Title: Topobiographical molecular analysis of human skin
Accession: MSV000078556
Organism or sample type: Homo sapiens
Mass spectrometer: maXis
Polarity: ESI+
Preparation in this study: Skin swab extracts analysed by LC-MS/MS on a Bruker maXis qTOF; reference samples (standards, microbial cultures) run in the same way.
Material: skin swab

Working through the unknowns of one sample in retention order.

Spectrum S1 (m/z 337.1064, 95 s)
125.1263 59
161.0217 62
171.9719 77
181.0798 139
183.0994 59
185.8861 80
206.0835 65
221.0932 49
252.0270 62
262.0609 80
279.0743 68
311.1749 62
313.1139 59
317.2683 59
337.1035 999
Best ion formula, uncertain: C18H18NaO5+. This ion alone may not settle the call.

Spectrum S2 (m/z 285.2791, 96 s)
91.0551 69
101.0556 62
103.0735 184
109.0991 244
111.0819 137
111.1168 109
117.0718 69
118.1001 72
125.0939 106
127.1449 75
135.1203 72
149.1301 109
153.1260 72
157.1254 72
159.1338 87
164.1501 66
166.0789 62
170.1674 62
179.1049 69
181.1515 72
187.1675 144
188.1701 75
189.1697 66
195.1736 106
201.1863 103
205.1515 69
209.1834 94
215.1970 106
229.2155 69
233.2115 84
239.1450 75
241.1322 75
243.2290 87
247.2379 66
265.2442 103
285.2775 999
Best ion formula, uncertain: C18H37O2+. This scan alone may not settle the call.

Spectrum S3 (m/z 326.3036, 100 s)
95.0806 53
96.0855 51
111.0398 55
111.1164 58 C8H15+
115.0764 46 C6H11O2+
121.1048 51
135.1121 46
137.1295 147
153.1627 65 C11H21+
167.1359 46
169.1959 46 C12H25+
191.1736 53
199.1725 46
201.1793 36
205.1995 46
207.2151 60
215.0565 43
215.2045 48
217.1508 63
219.1984 46
229.8501 48
233.2141 46
247.9748 60
248.2410 48
254.0920 51
265.2476 48
266.2596 34
267.0049 46
267.2681 130 C18H35O+ (loss of C2H5NO)
285.2760 999 C18H37O2+ (loss of C2H3N)
286.2782 181
287.2795 55
299.1376 53
303.2868 181
304.2909 51
326.3062 34 C20H40NO2+ (precursor)
Best ion formula, uncertain: C20H40NO2+. This scan alone may not settle the call. (p = 0.88)

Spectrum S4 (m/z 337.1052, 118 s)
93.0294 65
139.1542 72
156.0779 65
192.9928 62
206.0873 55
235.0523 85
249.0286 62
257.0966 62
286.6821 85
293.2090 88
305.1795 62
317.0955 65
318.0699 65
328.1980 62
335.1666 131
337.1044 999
Best ion formula, uncertain: C18H18NaO5+. This ion alone may not settle the call.

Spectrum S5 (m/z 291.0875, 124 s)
103.0540 29
105.0394 30
111.0056 30
111.0431 47 C6H7O2+ (*c1ccc(O)c(O)c1)
115.0527 52 C9H7+
119.0497 50 C8H7O+
121.0284 41 C7H5O2+
123.0429 637 C7H7O2+
124.0503 74
127.1113 29
131.0483 33
133.0657 30
135.0407 56
139.0376 999 C7H7O3+
140.0413 229
141.0435 32
143.0473 30
147.0435 74 C9H7O2+
151.0367 50 C8H7O3+
153.0572 29
165.0539 376 C9H9O3+
169.0500 107 C8H9O4+
171.0451 30
179.0695 41 C10H11O3+
189.0603 39
191.9912 33
207.0636 94 C11H11O4+ (loss of C4H4O2)
208.0727 33
233.0708 52
243.1479 34
249.0745 55 C13H13O5+ (loss of C2H2O)
273.0732 72 C15H13O5+ (loss of H2O)
274.0785 44
277.1018 32
289.1477 30
291.0856 256 C15H15O6+ (precursor)
Likely epicatechin, Oc1cc(O)c2c(c1)OC(c1ccc(O)c(O)c1)C(O)C2 (C15H14O6, [M+H]+). Class: Flavonoids. (p = 0.80).
Candidates for C15H14O6 [M+H]+, with the chance of each: epicatechin, Oc1cc(O)c2c(c1)OC(c1ccc(O)c(O)c1)C(O)C2 80% | not listed 20%

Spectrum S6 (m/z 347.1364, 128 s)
95.0130 41 C5H3O2+
110.0363 62
119.0506 47
123.0445 41 C7H7O2+
124.0567 49
125.0593 69 C7H9O2+
139.0380 135 C7H7O3+
143.1196 41
147.0445 47 C9H7O2+
153.0540 189 C8H9O3+
154.0610 152
155.0363 41
159.0776 49
163.0287 69
169.0478 75 C8H9O4+
169.0824 49
170.0584 114
171.0971 41
177.0567 41
185.0796 999 C9H13O4+
186.0811 167
189.0412 47
189.0686 54
193.0472 165
194.0518 71
195.0974 51
199.0256 45
217.1482 43
221.0451 71
238.0394 45
256.0994 51
268.0980 43
274.1279 51
278.0890 47
279.1044 43 C11H19O8+ (loss of C4H4O)
303.1803 81
Likely formula C15H22O9 ([M+H]+, ion C15H23O9+). (p = 0.78)

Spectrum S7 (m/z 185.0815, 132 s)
93.0294 61
95.0790 64
97.0588 58
99.0452 78 C5H7O2+ (loss of C4H6O2)
107.0839 58 C8H11+ (loss of CH2O4)
110.0375 118
112.0459 78
123.0808 179 C8H11O+ (loss of CH2O3)
124.0819 118
125.0577 266 C7H9O2+ (loss of C2H4O2)
125.0999 66
126.9725 55
127.9759 69
128.0407 61
128.9358 58
138.0307 98
139.0721 58
140.0431 66
141.0923 55
141.9580 78
143.9940 69
145.1055 58
149.0598 61 C9H9O2+ (loss of 2 H2O)
152.0776 124
153.0540 999 C8H9O3+ (loss of CH4O)
154.0607 378
155.0662 84
155.1042 72
156.0791 69
159.9667 55
163.9389 98
165.0945 58
169.0859 101
170.0586 153
171.0583 58
185.0793 589 C9H13O4+ (precursor)
Likely formula C9H12O4 ([M+H]+, ion C9H13O4+). (p = 0.80).
Candidates for C9H12O4 [M+H]+, with the chance of each: 3,4,5-Trimethoxyphenol, COc1cc(O)cc(OC)c1OC 36% | 2,3,5-trimethoxyphenol, COc1cc(O)c(OC)c(OC)c1 5% | 2,4,6-Trimethoxyphenol, COc1cc(OC)c(O)c(OC)c1 3% | not listed 56%

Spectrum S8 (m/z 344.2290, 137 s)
105.0313 151 C7H5O+
110.0367 94
124.0478 55
125.0581 162 C7H9O2+
126.0643 55
133.0838 120 C6H13O3+ (*CCOCCOCCO)
142.0678 70
153.0519 86 C8H9O3+
154.0617 201
155.0708 65 C8H11O3+
163.0737 284 C10H11O2+
168.0549 60
170.0528 60
177.1091 138 C8H17O4+ (*CCOCCOCCOCCO)
185.0789 999 C9H13O4+
187.1085 57 C13H15O+
193.0531 57
195.1166 57
197.0996 63 C7H17O6+
199.9478 57
211.0715 149
213.0716 63
215.0782 73
221.1449 57
246.1406 125
263.1137 57
268.0685 94
269.1274 63
275.1008 76
289.0900 57
293.1138 57
293.2050 60
310.1692 60
327.1984 415 C14H31O8+ (loss of NH3)
328.2081 94
329.1984 57
Likely heptaethylene glycol, OCCOCCOCCOCCOCCOCCOCCO (C14H30O8, [M+NH4]+). This scan alone may not settle the call. (p = 0.77).
Candidates for C14H30O8 [M+NH4]+, with the chance of each: heptaethylene glycol, OCCOCCOCCOCCOCCOCCOCCO 77% | not listed 23%

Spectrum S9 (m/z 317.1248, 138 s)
105.0323 397 C7H5O+
133.0252 137
133.0451 160
136.0499 141
139.0391 133 C7H7O3+
149.0217 160 C8H5O3+
149.0583 534 C9H9O2+
164.0431 103
166.0610 103
167.0674 339 C9H11O3+
177.0534 130
178.0548 137
181.0472 111 C9H9O4+
182.0577 229
184.0716 111
185.0825 145
194.0567 454
195.0646 267 C10H11O4+
197.0786 553 C10H13O4+
209.0786 999 C11H13O4+
210.0879 149
211.0567 118 C10H11O5+
219.1008 221 C13H15O3+ (loss of CH6O5)
221.0788 133 C12H13O4+ (loss of C2H8O4)
223.0898 107
225.0769 145 C11H13O5+ (loss of C3H8O3)
227.0920 477 C11H15O5+ (loss of C3H6O3)
235.0975 225 C13H15O4+ (loss of CH6O4)
236.1048 130
251.0935 244
263.0907 503 C14H15O5+ (loss of 3 H2O)
272.0285 99
281.1016 484 C14H17O6+ (loss of 2 H2O)
282.1065 133
299.1085 244 C14H19O7+ (loss of H2O)
315.2003 118
Likely formula C14H20O8 ([M+H]+, ion C14H21O8+). (p = 0.83)

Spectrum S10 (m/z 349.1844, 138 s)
95.0110 52
95.0459 52 C4H8NaO+
107.0458 54
110.0367 89
111.0435 94 C6H7O2+
125.0609 94 C7H9O2+
127.0325 49
141.0933 49
151.0567 68
151.0909 61
153.0558 94
154.0593 87
169.0617 49
175.0123 63
183.0801 61
185.0800 564 C9H13O4+
186.0824 155
202.0779 80
211.0751 228
223.0720 59
232.0743 52
233.0992 49 C8H18NaO6+
235.0764 59 C7H16NaO7+
251.1070 54
253.0812 73
260.0759 54
267.1062 52
269.1245 63 C10H21O8+ (loss of C4H9Na)
275.1141 73
293.1126 49
297.0854 61
307.2596 49
312.1269 52
326.1621 52
331.1758 52
349.1806 999 C14H30NaO8+ (precursor)
Likely heptaethylene glycol, OCCOCCOCCOCCOCCOCCOCCO (C14H30O8, [M+Na]+). This ion alone may not settle the call. (p = 0.79)

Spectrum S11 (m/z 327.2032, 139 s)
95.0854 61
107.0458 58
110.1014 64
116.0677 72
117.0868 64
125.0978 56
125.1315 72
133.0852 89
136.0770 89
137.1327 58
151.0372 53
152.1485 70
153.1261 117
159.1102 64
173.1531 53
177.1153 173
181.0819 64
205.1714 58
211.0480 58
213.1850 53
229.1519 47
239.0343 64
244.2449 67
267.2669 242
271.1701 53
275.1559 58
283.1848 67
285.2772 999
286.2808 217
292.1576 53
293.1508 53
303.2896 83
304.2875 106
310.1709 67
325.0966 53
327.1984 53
Best ion formula, uncertain: C14H31O8+. This scan alone may not settle the call. Much of the strong signal is not assigned to this ion.

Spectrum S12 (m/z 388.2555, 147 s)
95.0835 113 C7H11+
105.0637 64
113.0610 113
116.0585 54
119.0842 85 C9H11+
123.0786 90 C8H11O+
133.0845 265 C6H13O3+ (*CCOCCOCCO)
134.0891 64
145.0262 57 C9H5O2+
145.1076 57
149.0194 68
149.0944 161 C10H13O+
151.0346 54
151.1494 54
152.1189 59
161.1293 175
163.1074 142
165.1207 71
165.2164 64
177.1097 451 C8H17O4+ (*CCOCCOCCOCCO)
189.1277 116 C13H17O+
191.0913 54 C8H15O5+
207.1371 539 C13H19O2+
208.1377 154
209.1673 125
221.1330 246
225.1529 118
229.0702 59
283.1717 180 C12H27O7+ (*OCCOCCOCCOCCOCCOCCO)
297.0748 57
327.2043 128
351.2157 71
371.2258 999 C16H35O9+ (loss of NH3)
372.2307 236
386.2168 85
388.2512 125 C16H38NO9+ (precursor)
Likely Octaethylene glycol, OCCOCCOCCOCCOCCOCCOCCOCCO (C16H34O9, [M+NH4]+). (p = 0.79).
Candidates for C16H34O9 [M+NH4]+, with the chance of each: Octaethylene glycol, OCCOCCOCCOCCOCCOCCOCCOCCO 79% | not listed 21%

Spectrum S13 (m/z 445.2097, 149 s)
95.0478 45 C6H7O+
103.0539 47 C8H7+
107.0827 26
109.0274 27
116.0585 30
119.0840 76 C9H11+
120.0853 26
121.0983 30
123.0798 46 C8H11O+
132.0881 40
141.0672 37
156.0909 38
158.0660 66
159.0763 35
159.1158 29
161.1024 27
172.0875 62
173.1254 27
175.0743 57 C11H11O2+
187.1106 37
193.0853 57 C11H13O3+
201.1292 35
203.1514 30
205.1154 35
207.0722 29
217.1188 100 C14H17O2+
228.2105 31
229.1201 29
247.1331 248 C15H19O3+
248.1344 38
249.1442 27
265.1425 999 C15H21O4+
266.1454 192
318.7042 30
361.8487 33
394.1841 31
Tentatively dihydrophaseic acid 4-O-glucoside, CC(C=CC1(O)C2(C)COC1(C)CC(OC1OC(CO)C(O)C(O)C1O)C2)=CC(=O)O or a related isomer (C21H32O10, [M+H]+). (p = 0.67).
Candidates for C21H32O10 [M+H]+, with the chance of each: dihydrophaseic acid 4-O-glucoside, CC(C=CC1(O)C2(C)COC1(C)CC(OC1OC(CO)C(O)C(O)C1O)C2)=CC(=O)O 67% | CC1C2(OC3OC(CO)C(O)C(O)C3O)CC34CC(=O)OC3(CC(O)C4C)C1(C)CO2 9% | not listed 24%

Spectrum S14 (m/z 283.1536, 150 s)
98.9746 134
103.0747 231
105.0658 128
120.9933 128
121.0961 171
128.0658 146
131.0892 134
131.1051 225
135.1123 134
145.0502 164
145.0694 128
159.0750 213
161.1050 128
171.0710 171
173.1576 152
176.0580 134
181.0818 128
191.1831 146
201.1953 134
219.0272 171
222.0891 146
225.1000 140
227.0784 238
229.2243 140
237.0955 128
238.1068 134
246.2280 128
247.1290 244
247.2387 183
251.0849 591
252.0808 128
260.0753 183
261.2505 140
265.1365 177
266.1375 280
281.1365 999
Best ion formula, uncertain: C15H23O5+. This scan alone may not settle the call.

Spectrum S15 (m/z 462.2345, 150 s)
105.0679 68 C8H9+
109.0648 68 C7H9O+
111.0411 72
115.0882 75
117.0674 83 C9H9+
119.0845 101 C9H11+
129.1011 65
143.0839 72 C11H11+
144.0916 133
145.1018 54 C11H13+
147.1144 72 C11H15+
160.0846 68
163.0565 72
171.0788 75 C12H11O+
173.0556 83
173.0922 79
176.0791 75
201.0092 101
205.1286 79
211.0739 90 C14H11O2+
217.0573 86
219.1302 93
240.0866 68 C11H14NO5+
247.0896 47
247.1369 72
257.0897 97
265.1409 999 C15H21O4+
266.1437 205
283.1487 68
309.9942 68
321.0547 75
393.1034 75
412.7166 83
425.2259 72
445.1158 75
Best ion formula, uncertain: C21H36NO10+. This ion alone may not settle the call. (p = 0.75)

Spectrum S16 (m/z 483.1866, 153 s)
109.0462 73
137.0564 98 C6H10NaO2+
138.0546 59
168.0550 56
171.1283 56
195.0779 56
205.0773 89
242.1025 73
243.0253 59
250.0741 59
251.1217 45 C12H20NaO4+
253.1416 59
261.1267 50
265.0898 50
267.1482 59
280.0983 73
281.1443 42
285.0043 64
297.1093 56 C18H17O4+
299.0979 59 C10H19O10+
315.1249 100 C11H23O10+
318.1544 59
319.0061 59
337.1020 112
358.1183 56
371.1357 56 C17H23O9+
376.1856 59
385.1396 39
387.6629 61
431.7243 64
436.0769 67
472.1717 78
475.7165 59
480.7687 56
481.1176 67
483.1817 999 C21H32NaO11+ (precursor)
Tentatively CC(CCc1ccc(O)cc1)OC1OC(COC2OCC(O)(CO)C2O)C(O)C(O)C1O or a related isomer (C21H32O11, [M+Na]+). This ion alone may not settle the call. (p = 0.59)
